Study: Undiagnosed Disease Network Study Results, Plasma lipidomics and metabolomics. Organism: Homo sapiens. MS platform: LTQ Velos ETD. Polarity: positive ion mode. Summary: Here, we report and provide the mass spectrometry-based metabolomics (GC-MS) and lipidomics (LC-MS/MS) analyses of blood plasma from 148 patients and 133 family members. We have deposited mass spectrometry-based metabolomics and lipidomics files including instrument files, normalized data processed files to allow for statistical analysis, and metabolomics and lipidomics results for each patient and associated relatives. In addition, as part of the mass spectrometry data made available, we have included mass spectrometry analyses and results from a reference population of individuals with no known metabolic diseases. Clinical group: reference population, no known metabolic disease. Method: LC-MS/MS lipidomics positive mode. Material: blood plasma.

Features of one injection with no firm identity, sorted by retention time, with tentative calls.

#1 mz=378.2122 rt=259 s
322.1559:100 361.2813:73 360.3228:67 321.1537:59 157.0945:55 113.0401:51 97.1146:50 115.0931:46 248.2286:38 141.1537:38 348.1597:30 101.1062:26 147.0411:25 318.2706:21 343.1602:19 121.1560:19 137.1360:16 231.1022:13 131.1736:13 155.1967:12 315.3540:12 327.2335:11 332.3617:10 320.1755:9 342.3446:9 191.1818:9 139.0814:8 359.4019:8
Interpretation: Tentative composition C17H32NO8+. This scan alone may not settle the call. Much of the strong signal is not assigned to this ion.

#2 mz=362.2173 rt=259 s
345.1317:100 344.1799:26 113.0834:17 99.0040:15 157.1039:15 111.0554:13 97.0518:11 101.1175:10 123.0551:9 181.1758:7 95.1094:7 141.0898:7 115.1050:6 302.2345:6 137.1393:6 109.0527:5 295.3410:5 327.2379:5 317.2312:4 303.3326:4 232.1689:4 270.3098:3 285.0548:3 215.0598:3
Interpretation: Ion formula C17H32NO7+; adduct and structure open. This scan alone may not settle the call. Much of the strong signal is not assigned to this ion.

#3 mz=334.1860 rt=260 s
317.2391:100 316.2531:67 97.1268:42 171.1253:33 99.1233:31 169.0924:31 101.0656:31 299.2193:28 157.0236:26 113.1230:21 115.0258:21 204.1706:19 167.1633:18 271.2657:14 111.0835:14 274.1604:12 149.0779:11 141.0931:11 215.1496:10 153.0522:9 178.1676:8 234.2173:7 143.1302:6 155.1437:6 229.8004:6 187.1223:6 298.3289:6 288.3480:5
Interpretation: Tentative composition C15H28NO7+. This scan alone may not settle the call. Much of the strong signal is not assigned to this ion.

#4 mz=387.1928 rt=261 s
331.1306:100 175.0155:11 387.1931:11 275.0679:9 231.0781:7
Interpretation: Ranked ion formulas (unconfirmed): C19H32O6P+ (score 0.55, explains 100%); C24H28NaO3+ (score 0.09, explains 100%). The first would be C19H31O6P as [M+H]+. Assuming C19H32O6P+: fragments: 331.1306 C15H24O6P+, 275.0679 C11H16O6P+, 231.0781 C10H16O4P+, 175.0155 C6H8O4P+. Neutral losses: C4H8 to 331.1306.

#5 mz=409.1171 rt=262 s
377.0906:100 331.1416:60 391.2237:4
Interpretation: Reads as metal adduct ion. This scan alone may not settle the call.

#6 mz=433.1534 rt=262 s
433.1539:100[C19H31O7P2+ precursor] 377.0913:59[C15H23O7P2+] 321.0287:25[C11H15O7P2+] 117.0100:22 147.0206:11[C5H8O3P+] 244.9975:5[C5H11O7P2+] 347.0808:5[C14H21O6P2+] 165.0312:3[C5H10O4P+] 175.0156:3[C6H8O4P+] 241.0623:2
Interpretation: Tentative composition C19H31O7P2+.
Ranked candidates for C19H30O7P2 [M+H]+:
- CC(C)(C)c1ccc(OP2(=O)OCC3(COP(=O)(O)C3)CO2)c(C(C)(C)C)c1 (in silico), p=16%
- something else, p=84%

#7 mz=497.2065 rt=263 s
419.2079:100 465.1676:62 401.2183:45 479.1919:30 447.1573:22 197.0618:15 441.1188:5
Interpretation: Ranked ion formulas (unconfirmed): C22H33N4O7S+ (score 0.12, explains 73%).

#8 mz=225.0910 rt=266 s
197.0962:100[C14H13O+] 225.0912:58[C15H13O2+ precursor] 165.0700:23[C13H9+] 105.0333:6[C7H5O+]
Interpretation: Tentatively methyl 2-hydroxy-2,2-diphenylacetate, COC(=O)C(O)(c1ccccc1)c1ccccc1 (C15H14O3, [M+H-H2O]+).
Ranked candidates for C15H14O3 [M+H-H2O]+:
- methyl 2-hydroxy-2,2-diphenylacetate, COC(=O)C(O)(c1ccccc1)c1ccccc1, p=69%
- something else, p=31%

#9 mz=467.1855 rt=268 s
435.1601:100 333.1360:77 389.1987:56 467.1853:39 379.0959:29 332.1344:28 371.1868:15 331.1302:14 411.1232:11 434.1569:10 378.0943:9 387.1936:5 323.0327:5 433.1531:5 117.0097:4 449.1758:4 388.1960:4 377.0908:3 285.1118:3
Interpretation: Ranked ion formulas (unconfirmed): C20H36O8PS+ (score 0.11, explains 76%). Neutral losses: CH4O to 435.1601, C4H8 to 411.1232.

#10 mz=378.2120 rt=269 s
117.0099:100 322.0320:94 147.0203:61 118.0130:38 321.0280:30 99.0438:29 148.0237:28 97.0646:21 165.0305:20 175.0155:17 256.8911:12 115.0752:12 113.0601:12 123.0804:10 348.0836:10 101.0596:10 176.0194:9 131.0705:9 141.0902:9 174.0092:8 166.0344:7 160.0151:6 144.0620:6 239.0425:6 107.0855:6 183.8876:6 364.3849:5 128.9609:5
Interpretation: Tentative composition C17H32NO8+. This scan alone may not settle the call.

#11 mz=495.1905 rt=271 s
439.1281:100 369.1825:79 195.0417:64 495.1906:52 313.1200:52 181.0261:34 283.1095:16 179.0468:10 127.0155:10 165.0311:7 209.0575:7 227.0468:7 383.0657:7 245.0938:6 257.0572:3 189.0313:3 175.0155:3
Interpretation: Ranked ion formulas (unconfirmed): C21H37O9P2+ (score 0.80, explains 100%). The first would be C21H36O9P2 as [M+H]+. Assuming C21H37O9P2+: main product ions: 439.1281 C17H29O9P2+, 383.0657 C13H21O9P2+, 369.1825 C19H30O5P+, 313.1200 C15H22O5P+, 283.1095 C14H20O4P+, 245.0938 C11H18O4P+, 227.0468 C10H12O4P+, 209.0575 C7H14O5P+, 195.0417 C6H12O5P+, 181.0261 C5H10O5P+, 179.0468 C6H12O4P+, 165.0311 C5H10O4P+, 127.0155 C2H8O4P+. Neutral losses: C4H8 to 439.1281.

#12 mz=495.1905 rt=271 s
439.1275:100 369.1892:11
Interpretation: Ranked ion formulas (unconfirmed): C21H37O9P2+ (score 0.71, explains 93%). The first would be C21H36O9P2 as [M+H]+. Neutral losses: C4H8 to 439.1275.

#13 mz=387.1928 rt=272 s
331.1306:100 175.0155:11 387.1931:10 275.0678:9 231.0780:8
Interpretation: Ranked ion formulas (unconfirmed): C19H32O6P+ (score 0.55, explains 100%). The first would be C19H31O6P as [M+H]+. Assuming C19H32O6P+: assigned ions: 331.1306 C15H24O6P+, 275.0678 C11H16O6P+, 231.0780 C10H16O4P+, 175.0155 C6H8O4P+. Neutral losses: C4H8 to 331.1306.

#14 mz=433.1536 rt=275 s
433.1537:100[C19H31O7P2+ precursor] 377.0915:55[C15H23O7P2+] 117.0099:25 321.0286:21[C11H15O7P2+] 147.0206:13[C5H8O3P+] 332.1340:8 388.1965:6 347.0804:5[C14H21O6P2+] 331.1307:5 175.0154:4[C6H8O4P+] 165.0311:3[C5H10O4P+] 241.0623:2[C11H14O4P+] 231.0780:2 244.9978:2
Interpretation: Tentative composition C19H31O7P2+.
Ranked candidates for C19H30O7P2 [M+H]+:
- CC(C)(C)c1ccc(OP2(=O)OCC3(COP(=O)(O)C3)CO2)c(C(C)(C)C)c1 (in silico), p=16%
- something else, p=84%

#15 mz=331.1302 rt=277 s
331.1307:100[C15H24O6P+ precursor] 175.0156:62[C6H8O4P+] 231.0781:20[C10H16O4P+] 275.0679:19[C11H16O6P+] 227.0470:6[C10H12O4P+] 101.0595:6[C5H9O2+]
Interpretation: Tentative composition C15H24O6P+.
Ranked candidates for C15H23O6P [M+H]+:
- CCCCOP(=O)(OCC1(CO)COC1)Oc1ccccc1 (in silico), p=15%
- something else, p=85%

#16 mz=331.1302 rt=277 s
275.0669:100 175.0107:63 231.0779:43[C15H9N3+•] 83.0834:10 227.0475:9 181.0711:7 101.0654:4 313.2553:3
Interpretation: Tentative composition C18H15N6O+. May be an in-source fragment.

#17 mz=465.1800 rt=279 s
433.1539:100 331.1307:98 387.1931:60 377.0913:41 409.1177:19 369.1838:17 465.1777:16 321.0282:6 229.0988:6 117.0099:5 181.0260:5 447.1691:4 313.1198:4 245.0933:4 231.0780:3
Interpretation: Ranked ion formulas (unconfirmed): C20H35O8P2+ (score 0.55, explains 100%). The first would be C20H34O8P2 as [M+H]+. Assuming C20H35O8P2+: fragments: 447.1691 C20H33O7P2+, 433.1539 C19H31O7P2+, 409.1177 C16H27O8P2+, 377.0913 C15H23O7P2+, 369.1838 C19H30O5P+, 321.0282 C11H15O7P2+, 313.1198 C15H22O5P+, 229.0988 C11H18O3P+, 181.0260 C5H10O5P+. Neutral losses: CH4O to 433.1539, C4H8 to 409.1177.

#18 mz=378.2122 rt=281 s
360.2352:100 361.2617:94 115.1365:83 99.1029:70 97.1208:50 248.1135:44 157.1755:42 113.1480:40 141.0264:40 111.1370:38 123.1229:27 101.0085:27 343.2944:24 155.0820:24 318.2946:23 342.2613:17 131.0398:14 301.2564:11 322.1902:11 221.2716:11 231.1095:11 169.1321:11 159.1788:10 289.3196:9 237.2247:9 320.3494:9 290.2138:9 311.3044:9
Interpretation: Tentative composition C17H32NO8+. This scan alone may not settle the call.

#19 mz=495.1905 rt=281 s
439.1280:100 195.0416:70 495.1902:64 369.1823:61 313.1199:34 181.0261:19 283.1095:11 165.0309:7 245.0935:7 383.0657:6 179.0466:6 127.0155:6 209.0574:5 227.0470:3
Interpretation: Ranked ion formulas (unconfirmed): C21H37O9P2+ (score 0.80, explains 98%). The first would be C21H36O9P2 as [M+H]+. Assuming C21H37O9P2+: assigned ions: 439.1280 C17H29O9P2+, 383.0657 C13H21O9P2+, 369.1823 C19H30O5P+, 313.1199 C15H22O5P+, 283.1095 C14H20O4P+, 245.0935 C11H18O4P+, 209.0574 C7H14O5P+, 195.0416 C6H12O5P+, 181.0261 C5H10O5P+, 179.0466 C6H12O4P+, 165.0309 C5H10O4P+, 127.0155 C2H8O4P+. Neutral losses: C4H8 to 439.1280.
